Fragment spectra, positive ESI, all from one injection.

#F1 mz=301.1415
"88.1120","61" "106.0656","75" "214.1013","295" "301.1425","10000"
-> The ion is C16H22NaO4+. This ion alone may not settle the call. RT = 12.4 min Energy setting: 30.

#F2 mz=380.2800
"85.1014","613" [C6H13+] "102.1279","10000" [C6H16N+] "304.2242","317"
-> Tentative composition C22H38NO4+. (p = 0.88). RT = 12.3 min Energy setting: 30.

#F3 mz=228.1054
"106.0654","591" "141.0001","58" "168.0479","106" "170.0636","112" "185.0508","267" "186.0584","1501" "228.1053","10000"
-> Losses from the precursor: C3H6 to 186.0584. Candidate ion formulas, none certain: C11H18NO2S+ 0.88. Top candidate: [M+H]+ of C11H17NO2S. Assuming C11H18NO2S+: assigned ions: 186.0584 C8H12NO2S+, 170.0636 C8H12NOS+, 168.0479 C8H10NOS+, 106.0654 C7H8N+. RT = 12.4 min Energy setting: 30.

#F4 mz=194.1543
"98.0604","135" [C5H8NO+ loss of C7H12] "104.0707","113" "194.1543","10000" [C12H20NO+ (precursor)]
-> Tentative composition C12H20NO+. (p = 0.78). RT = 12.3 min Energy setting: 30.

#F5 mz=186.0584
"93.0574","98" [C6H7N+•] "106.0653","623" [C7H8N+ loss of CH4O2S] "168.0478","213" [C8H10NOS+ loss of H2O] "186.0583","10000" [C8H12NO2S+ (precursor)]
-> Tentative composition C8H12NO2S+. The call may need more than this one scan. (p = 0.82). RT = 12.4 min Energy setting: 30.

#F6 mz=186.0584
"93.0574","113" [C6H7N+•] "106.0653","601" [C7H8N+ loss of CH4O2S] "168.0476","192" [C8H10NOS+ loss of H2O] "186.0583","10000" [C8H12NO2S+ (precursor)]
-> Tentative composition C8H12NO2S+. The call may need more than this one scan. (p = 0.82). RT = 12.4 min Energy setting: 30.

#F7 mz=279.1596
"149.0235","10000" [C8H5O3+]
-> [M+H]+ of C16H22O4; a weak lead is Dibutyl phthalate, CCCCOC(=O)c1ccccc1C(=O)OCCCC or something close to it. Likely class: Benzene and substituted derivatives. (p = 0.61). RT = 12.4 min Energy setting: 30.
Structure candidates for C16H22O4 [M+H]+, most likely first: Dibutyl phthalate, CCCCOC(=O)c1ccccc1C(=O)OCCCC, p=47%; Diisobutyl phthalate, CC(C)COC(=O)c1ccccc1C(=O)OCC(C)C, p=6%; Octyl hydrogen phthalate, CCCCCCCCOC(=O)c1ccccc1C(=O)O, p=5%; Butyl isobutyl phthalate, CCCCOC(=O)c1ccccc1C(=O)OCC(C)C, p=3%; other, p=39%

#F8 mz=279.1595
"149.0236","10000" [C8H5O3+]
-> [M+H]+ of C16H22O4; a weak lead is Dibutyl phthalate, CCCCOC(=O)c1ccccc1C(=O)OCCCC or something close to it. Likely class: Benzene and substituted derivatives. (p = 0.61). RT = 12.3 min Energy setting: 30.
Structure candidates for C16H22O4 [M+H]+, most likely first: Dibutyl phthalate, CCCCOC(=O)c1ccccc1C(=O)OCCCC, p=47%; Diisobutyl phthalate, CC(C)COC(=O)c1ccccc1C(=O)OCC(C)C, p=5%; Octyl hydrogen phthalate, CCCCCCCCOC(=O)c1ccccc1C(=O)O, p=4%; other, p=44%

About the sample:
Sample origin: Arabidopsis thaliana
Instrument: Thermo Q Exactive HF hybrid Orbitrap
Material: plant tissue
Method: lipidomics, CSH C18, positive mode
Project: Arabidopsis Nit1 knockout metabolomics
Repository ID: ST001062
